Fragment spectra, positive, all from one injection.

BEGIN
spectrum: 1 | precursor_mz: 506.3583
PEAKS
> 184.0727;100.0 = C5H15NO4P+
> 104.1062;47.3 = C5H14NO+
> 124.9997;19.2 = C2H6O4P+
> 506.3582;11.8 = precursor
> 181.0251;10.4 = C5H10O5P+
> 240.0999;9.5 = C8H19NO5P+
> 86.0973;6.8
> 185.0739;4.1
END
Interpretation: A weak lead: LPC O-18:2, C26H52NO6P, [M+H]+. It comes off at 422 s.

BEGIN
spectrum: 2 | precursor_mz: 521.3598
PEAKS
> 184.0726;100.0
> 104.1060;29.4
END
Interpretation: By mass alone: 104.1060 C5H14NO+. Commonly read as 104.1060 (choline), though other structures fit. Ranked ion formulas (unconfirmed): C26H53N2O6S+ (score 0.10, explains 65%). It comes off at 457 s.

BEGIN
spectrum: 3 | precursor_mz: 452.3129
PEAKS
> 280.2991;100.0 = C19H38N+
> 281.3015;20.4
> 298.3092;19.7 = C19H40NO+
> 299.3135;4.8
> 155.0119;4.3
END
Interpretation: A weak lead: LPE O-17:1, C22H46NO6P, [M+H]+. It comes off at 425 s.

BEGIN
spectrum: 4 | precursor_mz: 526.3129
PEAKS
> 341.3035;100.0 = C21H41O3+
> 184.0720;36.4 = C5H15NO4P+
> 342.3076;15.1
> 104.1069;14.1 = C5H14NO+
> 285.2785;11.9 = C18H37O2+
> 185.0752;11.4
> 95.0862;7.4 = C7H11+
> 109.1032;7.0
> 123.1162;5.9 = C9H15+
> 354.2971;4.9
> 341.2549;4.4
> 469.2666;4.4
END
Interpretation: A weak lead: LPS 18:0, C24H48NO9P, [M+H]+. It comes off at 423 s.

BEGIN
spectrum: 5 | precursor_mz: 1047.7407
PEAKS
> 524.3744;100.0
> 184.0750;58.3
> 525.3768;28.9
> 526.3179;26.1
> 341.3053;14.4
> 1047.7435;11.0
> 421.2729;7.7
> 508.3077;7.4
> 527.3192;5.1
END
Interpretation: Ion formula probably C52H109N2O14P2+. Much of the strong signal is not assigned to this ion. It comes off at 436 s.

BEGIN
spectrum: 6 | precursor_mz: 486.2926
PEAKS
> 313.2727;100.0 = C19H37O3+
> 155.0113;24.1
> 104.1070;18.3 = C5H14NO+
> 314.2736;17.9
> 98.9841;15.8
> 184.0735;13.0
> 443.2513;10.6 = C21H41NaO6P+ (loss of C2H5N)
> 109.0978;7.9
> 176.9985;6.8
> 185.0746;5.4
> 124.9975;5.4
> 239.2365;5.0 = C16H31O+
> 247.0632;4.7
> 86.0969;4.5 = C5H12N+
> 315.2761;4.5
> 105.1083;4.2
END
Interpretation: A weak lead: LPE O-18:2, C23H46NO6P, [M+Na]+. A better scan would help confirm this. It comes off at 417 s.

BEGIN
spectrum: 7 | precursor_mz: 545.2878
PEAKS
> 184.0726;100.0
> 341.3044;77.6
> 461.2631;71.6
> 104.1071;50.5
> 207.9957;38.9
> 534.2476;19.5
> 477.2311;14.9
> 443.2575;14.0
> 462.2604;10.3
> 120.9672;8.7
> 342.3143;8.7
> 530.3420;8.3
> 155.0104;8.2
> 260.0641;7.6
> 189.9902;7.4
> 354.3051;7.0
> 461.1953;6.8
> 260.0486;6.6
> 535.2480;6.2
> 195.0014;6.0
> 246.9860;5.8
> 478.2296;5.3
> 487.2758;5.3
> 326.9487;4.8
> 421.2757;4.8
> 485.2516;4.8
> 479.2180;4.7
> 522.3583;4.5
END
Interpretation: By mass alone: 104.1071 C5H14NO+. Commonly read as 104.1071 (choline), though other structures fit. Ranked ion formulas (unconfirmed): C26H45N2O8S+ (score 0.09, explains 82%). It comes off at 430 s.

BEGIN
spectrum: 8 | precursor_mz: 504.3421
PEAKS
> 445.2678;100.0 = C21H43NaO6P+ (loss of C3H9N)
> 443.2524;70.6
> 104.1065;66.7 = C5H14NO+
> 444.2575;27.4
> 446.2720;23.2
> 146.9828;19.8
> 86.0954;7.4 = C5H12N+
> 504.3416;5.5 = precursor
END
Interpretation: A weak lead: LPC O-16:0, C24H52NO6P, [M+Na]+. It comes off at 412 s.

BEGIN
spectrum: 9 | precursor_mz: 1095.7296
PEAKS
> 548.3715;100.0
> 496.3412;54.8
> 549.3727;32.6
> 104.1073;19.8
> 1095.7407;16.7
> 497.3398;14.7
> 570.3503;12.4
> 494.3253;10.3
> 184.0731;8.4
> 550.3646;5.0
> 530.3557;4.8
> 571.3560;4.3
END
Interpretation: Ion formula probably C56H109N2O14P2+. Another ion of the same compound would help confirm this. Much of the strong signal is not assigned to this ion. It comes off at 422 s.

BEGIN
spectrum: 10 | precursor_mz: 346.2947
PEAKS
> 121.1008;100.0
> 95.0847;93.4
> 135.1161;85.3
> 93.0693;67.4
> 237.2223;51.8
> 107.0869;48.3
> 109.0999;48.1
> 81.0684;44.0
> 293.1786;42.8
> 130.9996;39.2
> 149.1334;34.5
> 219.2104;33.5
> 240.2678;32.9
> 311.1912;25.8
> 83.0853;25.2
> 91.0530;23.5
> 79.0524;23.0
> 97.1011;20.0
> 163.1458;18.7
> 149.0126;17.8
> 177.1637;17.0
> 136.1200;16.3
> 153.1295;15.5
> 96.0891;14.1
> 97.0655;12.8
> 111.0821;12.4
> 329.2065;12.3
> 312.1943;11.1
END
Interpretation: Ion formula C19H40NO4+; adduct and structure open. A better scan would help confirm this. It comes off at 455 s.

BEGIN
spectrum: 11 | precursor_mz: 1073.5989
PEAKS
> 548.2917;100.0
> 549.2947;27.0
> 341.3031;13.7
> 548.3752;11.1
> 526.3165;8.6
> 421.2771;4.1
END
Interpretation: Ion formula probably C48H96N2NaO18P2+. Much of the strong signal is not assigned to this ion. It comes off at 431 s.

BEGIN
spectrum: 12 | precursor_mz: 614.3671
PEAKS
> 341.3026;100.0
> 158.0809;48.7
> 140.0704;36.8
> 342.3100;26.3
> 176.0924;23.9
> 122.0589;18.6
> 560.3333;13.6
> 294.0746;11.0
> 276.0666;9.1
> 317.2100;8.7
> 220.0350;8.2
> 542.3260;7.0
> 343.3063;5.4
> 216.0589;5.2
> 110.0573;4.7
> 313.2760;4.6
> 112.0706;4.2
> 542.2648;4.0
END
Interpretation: Precursor loses 3 H2O to 560.3333. By mass alone: 158.0809 C7H12NO3+, 140.0704 C7H10NO2+. It comes off at 427 s.

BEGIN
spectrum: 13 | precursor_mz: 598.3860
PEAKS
> 341.3049;100.0 = C21H41O3+
> 155.0102;18.1 = C3H8O5P+
> 184.0742;14.0
> 173.0204;6.8 = C3H10O6P+
> 342.3093;6.6
> 98.9839;5.4 = H4O4P+
> 267.2724;4.4
END
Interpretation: Ion formula C32H57NO7P+; adduct and structure open. Class: Glycerophospholipids. A better scan would help confirm this. It comes off at 428 s.

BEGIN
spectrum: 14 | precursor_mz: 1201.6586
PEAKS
> 341.3037;100.0 = C21H41O3+
> 583.3238;47.2
> 342.3067;19.6
> 584.3242;10.1
> 565.3124;9.2
> 421.2659;7.1
> 601.3365;5.4
> 335.0702;5.2
END
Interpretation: Ion formula probably C54H107O24P2+. It comes off at 424 s.

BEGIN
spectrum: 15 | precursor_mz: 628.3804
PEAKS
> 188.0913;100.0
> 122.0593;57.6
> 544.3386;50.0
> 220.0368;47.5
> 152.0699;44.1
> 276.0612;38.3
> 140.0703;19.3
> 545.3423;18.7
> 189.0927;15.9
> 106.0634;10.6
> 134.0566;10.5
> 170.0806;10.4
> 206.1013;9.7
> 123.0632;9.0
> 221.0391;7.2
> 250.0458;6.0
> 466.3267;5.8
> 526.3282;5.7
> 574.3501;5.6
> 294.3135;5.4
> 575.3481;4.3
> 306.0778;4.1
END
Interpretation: By mass alone: 140.0703 C7H10NO2+. Ranked ion formulas (unconfirmed): C34H55NNaO8+ (score 0.12, explains 88%). It comes off at 429 s.

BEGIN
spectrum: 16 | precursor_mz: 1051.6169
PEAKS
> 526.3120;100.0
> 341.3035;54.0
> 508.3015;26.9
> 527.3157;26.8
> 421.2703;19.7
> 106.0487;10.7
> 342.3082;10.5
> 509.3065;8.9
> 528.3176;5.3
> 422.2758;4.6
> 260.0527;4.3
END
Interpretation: Ion formula C48H97N2O18P2+; adduct and structure open. Much of the strong signal is not assigned to this ion. It comes off at 430 s.

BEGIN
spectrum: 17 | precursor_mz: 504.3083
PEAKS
> 461.2616;100.0 = C21H43NaO7P+ (loss of C2H5N)
> 341.3029;77.6 = C21H41O3+
> 184.0723;48.9
> 195.0029;39.9 = C3H9NaO6P+
> 462.2687;22.5
> 308.9499;20.2
> 443.2558;17.6
> 342.3073;13.3
> 176.9896;12.8
> 381.2964;12.0 = C21H42NaO4+
> 228.9804;11.0
> 192.9599;10.6
> 477.2224;10.4
> 504.3049;10.2 = precursor
> 154.9447;9.9
> 120.9669;9.3
> 145.9993;7.1 = C4H5NO3P+
> 364.9696;6.5
> 459.2171;6.3
> 290.9255;6.2
> 478.2260;6.0
> 194.9613;5.8
> 172.9497;5.7
> 240.1055;5.7
> 195.9954;5.3
> 234.9055;5.2
> 444.2552;5.0
> 138.9344;4.2
END
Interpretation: A weak lead: LPE 18:0, C23H48NO7P, [M+Na]+. It comes off at 433 s.

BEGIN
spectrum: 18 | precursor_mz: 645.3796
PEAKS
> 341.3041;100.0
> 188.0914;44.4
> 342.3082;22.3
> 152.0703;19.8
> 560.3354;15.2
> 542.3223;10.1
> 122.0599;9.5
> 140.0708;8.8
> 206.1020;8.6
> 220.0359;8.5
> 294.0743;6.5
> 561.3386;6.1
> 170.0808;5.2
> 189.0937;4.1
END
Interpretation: By mass alone: 170.0808 C8H12NO3+, 152.0703 C8H10NO2+, 140.0708 C7H10NO2+, 122.0599 C7H8NO+. It comes off at 417 s.

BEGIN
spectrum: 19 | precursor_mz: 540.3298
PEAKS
> 184.0723;100.0 = C5H15NO4P+
> 355.3149;38.5
> 173.0203;18.7 = C3H10O6P+
> 104.1093;18.1
> 98.9829;10.8 = H4O4P+
> 155.0090;10.5
> 258.1059;9.2
> 341.3085;9.0
> 356.3209;8.9
> 368.3144;8.1 = C22H42NO3+
> 520.3875;7.6
> 185.0753;7.4
> 86.0959;6.6 = C5H12N+
> 538.3929;6.6
> 125.1319;5.8 = C9H17+
> 88.0312;5.5
> 105.1043;5.3
> 146.0257;5.3
> 124.9999;5.1 = C2H6O4P+
> 285.0706;5.1
> 200.2088;4.9
> 184.0169;4.5
END
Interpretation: A weak lead: LPS 19:0, C25H50NO9P, [M+H]+. A better scan would help confirm this. It comes off at 456 s.

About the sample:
Source: Mus musculus
Instrument: maXis
Study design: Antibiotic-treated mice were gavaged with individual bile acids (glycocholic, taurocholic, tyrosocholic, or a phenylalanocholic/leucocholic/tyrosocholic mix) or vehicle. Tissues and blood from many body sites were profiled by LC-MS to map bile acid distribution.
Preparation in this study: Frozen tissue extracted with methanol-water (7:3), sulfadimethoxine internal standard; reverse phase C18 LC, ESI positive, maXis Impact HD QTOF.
This injection: treatment: gavage of phenylalanocholic, leucocholic and tyrosocholic acid mix; extract: methanol-water (7:3); health: healthy; method: C18 reverse phase, ESI positive, maXis Impact HD; background: antibiotic treated (ampicillin, vancomycin, neomycin, metronidazole); material: stomach
Dataset: Antibiotic Mice All Tissue
Keywords: Antibiotics, Bile Acids, Mice tissue
